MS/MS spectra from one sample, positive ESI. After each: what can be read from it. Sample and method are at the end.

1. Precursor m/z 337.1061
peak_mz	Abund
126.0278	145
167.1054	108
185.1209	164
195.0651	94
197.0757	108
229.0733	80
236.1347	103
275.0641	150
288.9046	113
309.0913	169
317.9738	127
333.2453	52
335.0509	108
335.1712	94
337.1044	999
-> The ion is C18H18NaO5+. Another ion of the same compound would help confirm this. Eluted at 0.9 min.

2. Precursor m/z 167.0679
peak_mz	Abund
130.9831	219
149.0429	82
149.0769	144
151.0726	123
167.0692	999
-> Tentative composition C7H12NaO3+. Another ion of the same compound would help confirm this. Eluted at 0.9 min.

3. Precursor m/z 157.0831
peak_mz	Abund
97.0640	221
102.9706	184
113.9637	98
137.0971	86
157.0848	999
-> Tentative composition C6H14NaO3+. Eluted at 1.0 min.

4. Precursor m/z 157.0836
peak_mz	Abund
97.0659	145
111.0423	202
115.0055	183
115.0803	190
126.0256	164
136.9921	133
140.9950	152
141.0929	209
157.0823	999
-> Tentative composition C6H14NaO3+. This scan alone may not settle the call. Eluted at 1.0 min.

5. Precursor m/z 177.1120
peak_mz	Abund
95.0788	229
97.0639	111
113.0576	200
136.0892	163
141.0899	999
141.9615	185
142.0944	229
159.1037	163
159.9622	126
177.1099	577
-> Mass differences fit 2 H2O to 141.0899. Formula candidates: C8H17O4+, score 0.57. Top candidate: [M+H]+ of C8H16O4. Under C8H17O4+: fragment formulas: 141.0899 C8H13O2+, 97.0639 C6H9O+. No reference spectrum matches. Eluted at 1.1 min.

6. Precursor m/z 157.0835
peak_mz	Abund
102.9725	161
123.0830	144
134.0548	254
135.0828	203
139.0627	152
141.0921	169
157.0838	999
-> Tentative composition C6H14NaO3+. This scan alone may not settle the call. Eluted at 1.2 min.

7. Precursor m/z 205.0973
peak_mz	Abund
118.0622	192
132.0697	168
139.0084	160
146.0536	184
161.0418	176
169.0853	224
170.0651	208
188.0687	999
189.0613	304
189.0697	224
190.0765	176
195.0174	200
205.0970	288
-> Likely formula C11H12N2O2 ([M+H]+, ion C11H13N2O2+). Eluted at 1.3 min.

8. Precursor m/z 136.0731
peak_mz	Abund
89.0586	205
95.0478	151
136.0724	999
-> Tentative composition C3H10N3O3+. This scan alone may not settle the call. (p = 0.70). Eluted at 1.3 min.

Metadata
Source given for the study: Homo sapiens
MS platform: maXis
Time: Week 8
Material: shirt swab
Method: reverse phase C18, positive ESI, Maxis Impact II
Title: Lululemon clothes study
MassIVE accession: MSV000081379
